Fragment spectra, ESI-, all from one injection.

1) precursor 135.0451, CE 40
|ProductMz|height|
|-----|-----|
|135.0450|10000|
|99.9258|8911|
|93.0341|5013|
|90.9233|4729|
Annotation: Best ion formula, uncertain: C8H7O2-. The spectrum may be mixed. It comes off at 20.0 min.

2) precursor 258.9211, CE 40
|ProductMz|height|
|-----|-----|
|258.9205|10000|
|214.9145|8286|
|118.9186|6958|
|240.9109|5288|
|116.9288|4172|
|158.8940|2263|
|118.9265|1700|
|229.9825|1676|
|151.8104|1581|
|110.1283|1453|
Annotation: Likely inorganic or metal-containing ion. Confidence 0.65. It comes off at 20.1 min.

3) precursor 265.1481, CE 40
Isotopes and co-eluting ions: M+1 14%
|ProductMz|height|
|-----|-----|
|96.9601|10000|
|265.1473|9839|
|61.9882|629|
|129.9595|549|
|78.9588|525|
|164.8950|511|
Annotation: Tentatively Dodecyl sulfate, CCCCCCCCCCCCOS(=O)(=O)O or a related isomer (C12H26O4S, [M-H]-). Likely class: Organic sulfuric acids and derivatives. Confidence 0.61. It comes off at 20.1 min.
Chance of each structure for C12H26O4S [M-H]-: 61% Dodecyl sulfate, CCCCCCCCCCCCOS(=O)(=O)O; 39% not listed
Peak formulas, by exact mass: 265.1473 = C12H25O4S- precursor; 96.9601 = HO4S- (C12H24 lost)

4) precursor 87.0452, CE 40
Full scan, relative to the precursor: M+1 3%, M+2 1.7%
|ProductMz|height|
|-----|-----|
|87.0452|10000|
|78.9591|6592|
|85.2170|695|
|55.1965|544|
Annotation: Best ion formula, uncertain: C4H7O2-. Another ion of the same compound would help confirm this. It comes off at 20.1 min.

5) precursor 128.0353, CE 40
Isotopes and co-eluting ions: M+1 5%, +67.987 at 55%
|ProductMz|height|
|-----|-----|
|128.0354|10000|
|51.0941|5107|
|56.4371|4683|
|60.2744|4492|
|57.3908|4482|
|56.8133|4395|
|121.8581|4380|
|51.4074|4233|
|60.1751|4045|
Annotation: Best ion formula, uncertain: C5H6NO3-. Possibly formed in the source. Much of the strong signal is not assigned to this ion. It comes off at 20.1 min.

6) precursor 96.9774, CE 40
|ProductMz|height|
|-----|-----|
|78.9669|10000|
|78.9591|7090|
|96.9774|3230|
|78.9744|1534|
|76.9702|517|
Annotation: Likely inorganic or metal-containing ion. Confidence 0.80. The spectrum may be mixed. It comes off at 20.1 min.

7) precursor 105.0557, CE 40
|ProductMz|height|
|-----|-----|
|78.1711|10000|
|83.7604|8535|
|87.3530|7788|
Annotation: Best ion formula, uncertain: C4H9O3-. A better scan would help confirm this. Much of the strong signal is not assigned to this ion. It comes off at 20.2 min.

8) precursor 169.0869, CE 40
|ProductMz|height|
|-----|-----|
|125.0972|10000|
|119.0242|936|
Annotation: C9H13O3-; most likely C9H14O3 as [M-H]-. No structure assigned. A better scan would help confirm this. Confidence 0.85. The spectrum may be mixed. It comes off at 20.2 min.
Peak formulas, by exact mass: 125.0972 = C8H13O- (CO2 lost)

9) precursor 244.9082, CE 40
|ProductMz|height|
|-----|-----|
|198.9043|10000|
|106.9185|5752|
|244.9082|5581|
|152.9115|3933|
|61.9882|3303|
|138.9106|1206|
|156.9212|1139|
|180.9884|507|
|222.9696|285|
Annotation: Likely inorganic or metal-containing ion. Confidence 0.80. The spectrum may be mixed. It comes off at 20.2 min.

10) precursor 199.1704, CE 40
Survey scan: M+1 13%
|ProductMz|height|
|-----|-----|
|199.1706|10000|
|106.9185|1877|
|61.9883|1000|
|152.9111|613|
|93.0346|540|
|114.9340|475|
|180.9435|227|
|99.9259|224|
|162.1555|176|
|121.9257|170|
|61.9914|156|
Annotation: Best ion formula, uncertain: C12H23O2-. It comes off at 20.3 min.

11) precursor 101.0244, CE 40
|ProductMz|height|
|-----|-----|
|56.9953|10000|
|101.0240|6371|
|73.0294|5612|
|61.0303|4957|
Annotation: The ion is C4H5O3-. Confidence 0.95. The spectrum may be mixed. It comes off at 20.3 min.
Peak formulas, by exact mass: 101.0240 = C4H5O3- precursor; 73.0294 = C3H5O2- (CO lost)

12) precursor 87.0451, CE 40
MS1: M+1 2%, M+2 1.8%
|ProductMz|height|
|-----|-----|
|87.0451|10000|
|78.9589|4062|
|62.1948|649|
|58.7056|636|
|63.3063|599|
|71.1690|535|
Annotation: Best ion formula, uncertain: C4H7O2-. Another ion of the same compound would help confirm this. It comes off at 20.3 min.

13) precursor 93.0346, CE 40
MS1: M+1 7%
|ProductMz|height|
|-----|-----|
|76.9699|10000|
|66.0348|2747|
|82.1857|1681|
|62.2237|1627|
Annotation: Best ion formula, uncertain: C6H5O-. Possibly formed in the source. Much of the strong signal is not assigned to this ion. It comes off at 20.3 min.

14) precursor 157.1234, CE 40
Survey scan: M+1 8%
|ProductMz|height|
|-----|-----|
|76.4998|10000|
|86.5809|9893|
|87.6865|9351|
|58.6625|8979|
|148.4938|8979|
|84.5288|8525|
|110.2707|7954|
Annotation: Best ion formula, uncertain: C9H17O2-. A better scan would help confirm this. Much of the strong signal is not assigned to this ion. It comes off at 20.3 min.

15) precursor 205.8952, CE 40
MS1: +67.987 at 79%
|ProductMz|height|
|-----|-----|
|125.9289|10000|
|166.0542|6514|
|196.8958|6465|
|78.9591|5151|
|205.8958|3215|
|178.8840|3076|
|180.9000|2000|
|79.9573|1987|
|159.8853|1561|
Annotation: Likely inorganic or metal-containing ion. Confidence 0.80. It comes off at 20.3 min.

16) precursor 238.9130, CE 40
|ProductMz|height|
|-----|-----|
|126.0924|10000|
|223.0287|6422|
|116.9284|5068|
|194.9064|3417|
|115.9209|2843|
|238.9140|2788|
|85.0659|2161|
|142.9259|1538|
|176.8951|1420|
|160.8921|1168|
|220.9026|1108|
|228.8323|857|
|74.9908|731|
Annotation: Formula: undetermined. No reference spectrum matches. The spectrum may be mixed. It comes off at 20.3 min.

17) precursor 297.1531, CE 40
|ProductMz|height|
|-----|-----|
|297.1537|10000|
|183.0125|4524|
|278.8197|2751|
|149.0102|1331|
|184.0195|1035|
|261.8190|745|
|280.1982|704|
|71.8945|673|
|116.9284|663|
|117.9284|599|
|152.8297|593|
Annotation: Best ion formula, uncertain: C16H25O3S-. This spectrum alone may not be enough to confirm it. The spectrum may be mixed. It comes off at 20.3 min.

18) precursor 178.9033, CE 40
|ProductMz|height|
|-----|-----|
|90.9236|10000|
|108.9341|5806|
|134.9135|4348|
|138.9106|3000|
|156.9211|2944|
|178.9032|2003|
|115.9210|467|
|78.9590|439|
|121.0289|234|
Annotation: Likely inorganic or metal-containing ion. Confidence 0.80. It comes off at 20.3 min.

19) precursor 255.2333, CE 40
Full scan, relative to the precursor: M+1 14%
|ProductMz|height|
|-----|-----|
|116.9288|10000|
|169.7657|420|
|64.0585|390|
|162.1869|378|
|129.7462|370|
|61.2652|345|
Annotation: Best ion formula, uncertain: C16H31O2-. Much of the strong signal is not assigned to this ion. It comes off at 20.3 min.

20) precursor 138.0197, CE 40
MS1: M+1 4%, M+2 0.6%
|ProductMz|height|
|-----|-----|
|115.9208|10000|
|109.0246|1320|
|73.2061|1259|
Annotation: Best ion formula, uncertain: C6H4NO3-. Much of the strong signal is not assigned to this ion. It comes off at 20.3 min.

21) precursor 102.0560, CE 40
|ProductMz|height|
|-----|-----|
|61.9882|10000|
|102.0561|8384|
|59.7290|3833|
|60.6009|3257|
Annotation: The ion is C4H8NO2-. A better scan would help confirm this. Much of the strong signal is not assigned to this ion. It comes off at 20.3 min.

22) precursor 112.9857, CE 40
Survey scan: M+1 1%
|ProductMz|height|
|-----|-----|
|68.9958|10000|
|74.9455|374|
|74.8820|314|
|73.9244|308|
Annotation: [M-H]- of C2HF3O2; best candidate, uncertain: Trifluoroacetic acid, O=C(O)C(F)(F)F. Likely class: Carboxylic acids and derivatives. Confidence 0.65. It comes off at 20.3 min.
Chance of each structure for C2HF3O2 [M-H]-: 65% Trifluoroacetic acid, O=C(O)C(F)(F)F; 7% 2,2-difluoro-2-hydroxyacetyl fluoride, O=C(F)C(O)(F)F; 5% 3,3,4-trifluorodioxetane, FC1OOC1(F)F; 23% not listed
Peak formulas, by exact mass: 68.9958 = CF3- (CO2 lost)

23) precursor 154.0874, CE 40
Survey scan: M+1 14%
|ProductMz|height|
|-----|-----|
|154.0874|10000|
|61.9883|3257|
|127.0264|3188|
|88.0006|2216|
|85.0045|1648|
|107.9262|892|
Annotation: Best ion formula, uncertain: C8H12NO2-. It comes off at 20.3 min.

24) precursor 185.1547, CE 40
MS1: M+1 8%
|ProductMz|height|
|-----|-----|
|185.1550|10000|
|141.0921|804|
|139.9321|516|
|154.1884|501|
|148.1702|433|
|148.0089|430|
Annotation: The ion is C11H21O2-. It comes off at 20.3 min.

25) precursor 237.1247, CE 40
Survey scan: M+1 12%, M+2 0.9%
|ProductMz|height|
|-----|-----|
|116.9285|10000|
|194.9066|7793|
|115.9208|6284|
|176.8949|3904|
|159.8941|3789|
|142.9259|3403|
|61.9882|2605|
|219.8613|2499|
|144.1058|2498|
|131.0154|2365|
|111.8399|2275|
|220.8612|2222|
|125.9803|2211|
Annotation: Best ion formula, uncertain: C12H17N2O3-. A better scan would help confirm this. Much of the strong signal is not assigned to this ion. It comes off at 20.4 min.

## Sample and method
Acquired on: Thermo Q Exactive HF-X Orbitrap
This injection: run type: pooled QC; method: negative ion data-dependent MS/MS; material: Blood (serum); chromatography: HILIC; SeQuant ZIC- pHILIC (150 x 2.1mm,5um)
Study: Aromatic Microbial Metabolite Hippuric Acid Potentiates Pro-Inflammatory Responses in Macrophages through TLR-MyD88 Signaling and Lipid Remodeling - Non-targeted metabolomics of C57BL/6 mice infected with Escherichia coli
